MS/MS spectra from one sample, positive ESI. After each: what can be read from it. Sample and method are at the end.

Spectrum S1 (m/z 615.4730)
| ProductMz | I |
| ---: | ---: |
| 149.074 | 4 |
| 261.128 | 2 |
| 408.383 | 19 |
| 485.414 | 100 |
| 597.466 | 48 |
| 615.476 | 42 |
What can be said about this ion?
Mass differences fit H2O to 597.466. Formula candidates: C37H63N2O5+ (80% of fragment height). Top candidate: [M+H]+ of C37H62N2O5. Assuming C37H63N2O5+: fragment formulas: 597.466 C37H61N2O4+, 485.414 C36H53+, 408.383 C26H50NO2+. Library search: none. Retention time: 370 s.

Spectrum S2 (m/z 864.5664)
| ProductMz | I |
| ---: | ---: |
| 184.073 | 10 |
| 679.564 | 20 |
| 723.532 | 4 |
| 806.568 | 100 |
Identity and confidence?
Tentative composition C46H84NNaO10P+. This ion alone may not settle the call. Retention time: 374 s.

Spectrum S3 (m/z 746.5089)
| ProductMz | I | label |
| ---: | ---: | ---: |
| 184.074 | 5 | C5H15NO4P+ |
| 339.289 | 10 | C21H39O3+ |
| 383.260 | 5 | C25H35O3+ |
| 548.545 | 3 |  |
| 566.545 | 7 |  |
| 584.557 | 9 |  |
| 603.534 | 100 | C39H71O4+ |
| 605.543 | 3 |  |
| 729.547 | 9 |  |
What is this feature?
Tentative composition C43H73NO7P+. This ion alone may not settle the call. Retention time: 380 s.

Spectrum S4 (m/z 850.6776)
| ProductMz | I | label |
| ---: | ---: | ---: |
| 184.075 | 4 |  |
| 264.271 | 4 |  |
| 290.279 | 2 |  |
| 628.606 | 2 |  |
| 640.599 | 4 |  |
| 652.605 | 23 | C44H78NO2+ |
| 654.623 | 3 |  |
| 663.603 | 3 |  |
| 663.624 | 3 |  |
| 664.624 | 5 | C42H82NO4+ |
| 665.622 | 17 | C46H81O2+ |
| 667.471 | 4 |  |
| 670.614 | 32 | C44H80NO3+ |
| 688.618 | 3 |  |
| 688.645 | 3 |  |
| 709.597 | 14 | C43H81O7+ |
| 791.591 | 3 |  |
| 791.622 | 2 |  |
| 792.632 | 12 | C47H86NO8+ (loss of C3H6O) |
| 832.663 | 100 | C50H90NO8+ (loss of H2O) |
What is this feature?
Likely the lipid HexCer 44:4;O3 (C50H91NO9, [M+H]+). Retention time: 452 s.

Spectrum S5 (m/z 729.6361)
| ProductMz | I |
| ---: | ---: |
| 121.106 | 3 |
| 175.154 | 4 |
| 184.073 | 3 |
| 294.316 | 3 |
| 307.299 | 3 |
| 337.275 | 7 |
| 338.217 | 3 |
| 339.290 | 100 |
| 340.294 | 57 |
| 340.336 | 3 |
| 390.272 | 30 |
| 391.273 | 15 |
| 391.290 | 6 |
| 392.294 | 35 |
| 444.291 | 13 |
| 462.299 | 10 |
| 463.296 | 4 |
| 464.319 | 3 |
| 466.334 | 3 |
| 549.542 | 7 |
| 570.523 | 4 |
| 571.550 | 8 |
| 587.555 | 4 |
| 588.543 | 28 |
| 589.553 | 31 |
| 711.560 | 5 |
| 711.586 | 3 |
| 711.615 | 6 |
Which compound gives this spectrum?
Tentative composition C45H86NaO5+. Retention time: 469 s.

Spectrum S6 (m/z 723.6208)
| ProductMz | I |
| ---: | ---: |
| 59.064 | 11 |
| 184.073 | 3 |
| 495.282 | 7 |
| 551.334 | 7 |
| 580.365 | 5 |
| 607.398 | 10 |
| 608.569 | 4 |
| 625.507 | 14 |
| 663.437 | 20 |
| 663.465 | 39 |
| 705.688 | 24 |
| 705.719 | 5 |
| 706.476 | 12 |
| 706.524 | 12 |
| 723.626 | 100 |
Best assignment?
Tentative composition C43H83N2O6+. This ion alone may not settle the call. Retention time: 534 s.

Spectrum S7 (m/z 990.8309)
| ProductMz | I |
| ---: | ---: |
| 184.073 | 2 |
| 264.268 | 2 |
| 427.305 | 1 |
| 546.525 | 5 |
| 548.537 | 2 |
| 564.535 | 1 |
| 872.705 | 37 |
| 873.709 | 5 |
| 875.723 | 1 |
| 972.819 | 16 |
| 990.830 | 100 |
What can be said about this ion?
Tentative composition C60H112NO9+. This ion alone may not settle the call. Retention time: 550 s.

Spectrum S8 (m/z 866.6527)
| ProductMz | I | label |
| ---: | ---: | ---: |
| 184.072 | 1 |  |
| 549.488 | 8 |  |
| 551.505 | 3 | C35H67O4+ |
| 575.504 | 11 |  |
| 577.518 | 13 |  |
| 593.525 | 1 |  |
| 661.618 | 1 | C46H79NO+• |
| 681.580 | 1 |  |
| 683.598 | 5 |  |
| 807.590 | 8 |  |
| 831.742 | 4 |  |
| 837.685 | 1 |  |
| 838.690 | 1 |  |
| 849.757 | 4 |  |
| 866.663 | 100 |  |
Identity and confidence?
Tentative composition C51H89NNaO8+. This ion alone may not settle the call. Retention time: 562 s.

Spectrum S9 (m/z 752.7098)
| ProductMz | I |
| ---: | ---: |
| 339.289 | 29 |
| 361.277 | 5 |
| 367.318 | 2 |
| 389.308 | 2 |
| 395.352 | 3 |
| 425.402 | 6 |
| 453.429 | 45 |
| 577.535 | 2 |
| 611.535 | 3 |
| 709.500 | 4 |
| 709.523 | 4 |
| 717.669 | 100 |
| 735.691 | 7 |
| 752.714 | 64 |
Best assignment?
Tentative composition C47H94NO5+. A better scan would help confirm this. Retention time: 596 s.

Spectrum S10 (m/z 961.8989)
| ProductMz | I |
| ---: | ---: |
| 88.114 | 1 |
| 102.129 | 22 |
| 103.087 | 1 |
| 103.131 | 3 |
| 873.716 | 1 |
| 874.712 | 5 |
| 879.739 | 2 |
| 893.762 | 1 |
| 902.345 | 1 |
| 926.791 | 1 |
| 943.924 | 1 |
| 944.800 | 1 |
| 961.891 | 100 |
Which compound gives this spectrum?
Tentative composition C61H118NO6+. What was isolated is the M+1 isotope of that ion. Retention time: 633 s.

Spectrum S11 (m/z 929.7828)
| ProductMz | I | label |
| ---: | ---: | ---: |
| 184.073 | 4 |  |
| 289.252 | 4 |  |
| 339.292 | 3 |  |
| 341.305 | 3 |  |
| 577.517 | 4 |  |
| 578.523 | 6 |  |
| 579.533 | 12 |  |
| 580.537 | 19 |  |
| 599.503 | 5 | C37H68NaO4+ |
| 600.501 | 12 |  |
| 601.517 | 18 |  |
| 602.518 | 33 |  |
| 603.535 | 21 |  |
| 604.536 | 35 |  |
| 605.550 | 35 |  |
| 606.553 | 59 |  |
| 627.533 | 33 | C39H72NaO4+ |
| 628.537 | 69 |  |
| 629.550 | 47 |  |
| 630.553 | 100 |  |
| 631.564 | 22 |  |
| 632.568 | 44 |  |
| 634.584 | 5 |  |
| 655.565 | 10 | C41H76NaO4+ |
| 656.569 | 24 |  |
| 894.797 | 11 |  |
| 912.810 | 77 |  |
| 926.868 | 6 |  |
What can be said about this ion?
Tentative composition C56H106NaO8+. This ion alone may not settle the call. Retention time: 645 s.

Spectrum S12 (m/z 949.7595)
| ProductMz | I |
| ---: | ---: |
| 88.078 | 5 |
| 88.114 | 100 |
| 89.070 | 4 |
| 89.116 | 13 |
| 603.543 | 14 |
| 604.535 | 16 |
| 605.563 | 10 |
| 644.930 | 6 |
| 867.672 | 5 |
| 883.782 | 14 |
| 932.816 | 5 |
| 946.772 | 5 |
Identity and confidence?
Tentative composition C59H106KO6+. This ion alone may not settle the call. Retention time: 645 s.

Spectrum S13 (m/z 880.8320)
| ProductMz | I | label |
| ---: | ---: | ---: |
| 551.500 | 6 |  |
| 577.517 | 2 |  |
| 578.519 | 7 |  |
| 579.532 | 100 | C37H71O4+ |
| 580.531 | 6 | C36H70NO4+ |
| 581.539 | 6 |  |
| 593.546 | 5 |  |
| 606.551 | 6 |  |
| 607.561 | 61 |  |
Which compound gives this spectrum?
Ion C55H110NO6+, likely [M+NH4]+ of C55H106O6; structure open. Class: Glycerolipids. A better scan would help confirm this. Retention time: 664 s.

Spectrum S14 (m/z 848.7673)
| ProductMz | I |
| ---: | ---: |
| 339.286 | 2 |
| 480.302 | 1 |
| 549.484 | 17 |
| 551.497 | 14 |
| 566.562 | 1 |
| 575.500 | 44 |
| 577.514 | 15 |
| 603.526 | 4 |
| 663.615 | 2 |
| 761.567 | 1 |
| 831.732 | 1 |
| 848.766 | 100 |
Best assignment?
Ion formula C53H102NO6+; adduct and structure open. A better scan would help confirm this. Retention time: 670 s.

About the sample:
Source: Mus musculus
Strain: C57BL/6
Time: 24 weeks of age
Treatment: high-fat diet
Material: sciatic nerve
Study: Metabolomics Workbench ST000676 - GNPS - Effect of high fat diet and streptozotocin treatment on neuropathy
